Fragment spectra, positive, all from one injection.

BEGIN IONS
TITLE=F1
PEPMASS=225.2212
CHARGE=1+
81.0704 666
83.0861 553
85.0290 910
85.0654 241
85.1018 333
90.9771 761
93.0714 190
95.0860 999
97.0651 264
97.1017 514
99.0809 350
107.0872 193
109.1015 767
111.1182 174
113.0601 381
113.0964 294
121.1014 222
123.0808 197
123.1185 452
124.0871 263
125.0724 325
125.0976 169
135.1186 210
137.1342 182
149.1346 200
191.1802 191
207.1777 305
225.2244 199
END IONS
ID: Ion C15H29O+, likely [M+H]+ of C15H28O; structure open. RT 317 s.

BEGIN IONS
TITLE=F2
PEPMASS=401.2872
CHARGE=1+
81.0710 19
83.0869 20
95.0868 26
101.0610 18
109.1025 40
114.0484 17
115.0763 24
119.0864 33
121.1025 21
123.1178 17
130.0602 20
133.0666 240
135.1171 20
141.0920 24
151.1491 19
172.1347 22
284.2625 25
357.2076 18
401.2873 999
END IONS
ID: The ion is C20H42NaO6+. This ion alone may not settle the call. RT 317 s.

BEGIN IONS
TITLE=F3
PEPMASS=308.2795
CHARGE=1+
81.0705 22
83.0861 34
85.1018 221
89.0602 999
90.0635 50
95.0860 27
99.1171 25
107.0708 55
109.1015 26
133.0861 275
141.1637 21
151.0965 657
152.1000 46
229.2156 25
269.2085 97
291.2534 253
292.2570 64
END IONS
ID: [M+NH4]+ of C16H34O4; a weak lead is 2-[2-(2-decoxyethoxy)ethoxy]ethanol, CCCCCCCCCCOCCOCCOCCO or something close to it. Class: Organooxygen compounds. RT 317 s.
Candidates for C16H34O4 [M+NH4]+, with the chance of each: 2-[2-(2-decoxyethoxy)ethoxy]ethanol, CCCCCCCCCCOCCOCCOCCO: 55%; 2-[2-[2-(8-methylnonoxy)ethoxy]ethoxy]ethanol, CC(C)CCCCCCCOCCOCCOCCO: 11%; none of these: 34%
Assigned peaks: 291.2534: C16H35O4+; 151.0965: C6H15O4+; 107.0708: C4H11O3+; 85.1018: C6H13+

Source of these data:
Organism: Homo sapiens
Instrument: Q Exactive
Study design: Skin and clothing surfaces of volunteers were swabbed to map the chemicals found on the body and belongings. Samples from head, hands, face, pants and shoes were collected from several volunteers and analyzed by untargeted MS/MS.
Preparation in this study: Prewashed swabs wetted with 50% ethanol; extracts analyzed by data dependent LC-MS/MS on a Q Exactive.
Extract: 50% ethanol swab
Material: skin and surface swab
Project: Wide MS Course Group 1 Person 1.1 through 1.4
